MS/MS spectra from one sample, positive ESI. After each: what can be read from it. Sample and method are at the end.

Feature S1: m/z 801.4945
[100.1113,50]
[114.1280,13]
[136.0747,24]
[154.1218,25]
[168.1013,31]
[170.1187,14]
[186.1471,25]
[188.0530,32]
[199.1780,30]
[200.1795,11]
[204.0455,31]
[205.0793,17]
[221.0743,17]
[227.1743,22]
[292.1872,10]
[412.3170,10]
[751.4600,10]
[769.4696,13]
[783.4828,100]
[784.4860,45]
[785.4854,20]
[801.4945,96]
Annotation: Mass differences fit H2O to 783.4828, CH4O to 769.4696. Small ions: 114.1280 C7H16N+, 100.1113 C6H14N+. Observed at 3.0 min.

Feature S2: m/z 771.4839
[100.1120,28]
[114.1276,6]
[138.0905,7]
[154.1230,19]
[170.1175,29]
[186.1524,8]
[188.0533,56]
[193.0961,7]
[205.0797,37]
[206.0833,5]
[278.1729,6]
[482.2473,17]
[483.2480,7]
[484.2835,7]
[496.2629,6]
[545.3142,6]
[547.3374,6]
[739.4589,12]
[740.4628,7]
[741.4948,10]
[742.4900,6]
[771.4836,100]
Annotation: [M+H]+ of C41H66N6O6S; a weak lead is CCC(C)C(C(CC(=O)N1CCCC1C(CC(=O)NC(Cc1ccccc1)c1nccs1)OC)OC)N(C)C(=O)C(NC(=O)C(C(C)C)N(C)C)C(C)C or something close to it. (p = 0.51). Observed at 3.0 min.
Peak formulas, by exact mass: 100.1120 C6H14N+; 114.1276 C7H16N+; 138.0905 C8H12NO+; 154.1230 C9H16NO+; 170.1175 C9H16NO2+; 188.0533 C11H10NS+; 193.0961 C10H13N2O2+; 205.0797 C11H13N2S+; 482.2473 C27H36N3O3S+; 496.2629 C28H38N3O3S+; 739.4589 C40H63N6O5S+ loss of CH4O; 740.4628 C40H64N6O5S+•; 771.4836 C41H67N6O6S+ precursor
Chance of each structure for C41H66N6O6S [M+H]+: CCC(C)C(C(CC(=O)N1CCCC1C(CC(=O)NC(Cc1ccccc1)c1nccs1)OC)OC)N(C)C(=O)C(NC(=O)C(C(C)C)N(C)C)C(C)C, p=0.35; something else, p=0.65

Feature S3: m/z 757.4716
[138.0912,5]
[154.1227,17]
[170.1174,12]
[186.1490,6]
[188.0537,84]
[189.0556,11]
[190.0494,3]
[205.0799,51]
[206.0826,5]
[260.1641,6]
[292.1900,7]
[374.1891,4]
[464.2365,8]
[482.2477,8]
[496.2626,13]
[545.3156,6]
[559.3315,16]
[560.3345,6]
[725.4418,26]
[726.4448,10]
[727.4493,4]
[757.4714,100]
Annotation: [M+H]+ of C40H64N6O6S; a weak lead is CCC(C)C(C(CC(=O)N1CCCC1C(OC)C(C)C(=O)NC(Cc1ccccc1)c1nccs1)OC)N(C)C(=O)C(NC(=O)C(N)C(C)C)C(C)C or something close to it. (p = 0.51). Observed at 3.0 min.
Peak formulas, by exact mass: 138.0912 C8H12NO+; 154.1227 C9H16NO+; 170.1174 C9H16NO2+; 186.1490 C10H20NO2+; 190.0494 C10H8NO3+; 205.0799 C11H13N2S+; 260.1641 C16H22NO2+; 292.1900 C17H26NO3+; 464.2365 C27H34N3O2S+; 482.2477 C27H36N3O3S+; 496.2626 C28H38N3O3S+; 545.3156 C29H45N4O4S+; 559.3315 C30H47N4O4S+; 725.4418 C39H61N6O5S+ loss of CH4O; 757.4714 C40H65N6O6S+ precursor
Chance of each structure for C40H64N6O6S [M+H]+: CCC(C)C(C(CC(=O)N1CCCC1C(OC)C(C)C(=O)NC(Cc1ccccc1)c1nccs1)OC)N(C)C(=O)C(NC(=O)C(C)(C)NC)C(C)C, p=0.18; CCC(C)C(C(CC(=O)N1CCCC1C(OC)C(C)C(=O)NC(Cc1ccccc1)c1nccs1)OC)N(C)C(=O)C(NC(=O)C(C)(C)CN)C(C)C, p=0.07; CCC(C)C(C(CC(=O)N1CCCC1C(OC)C(C)C(=O)NC(Cc1ccccc1)c1nccs1)OC)N(C)C(=O)C(NC(=O)C(N)C(C)C)C(C)C, p=0.04; something else, p=0.71

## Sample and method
Source: Cyanobacteria
MS platform: maXis
Study: Cyanobacteria Plate 32 33 34
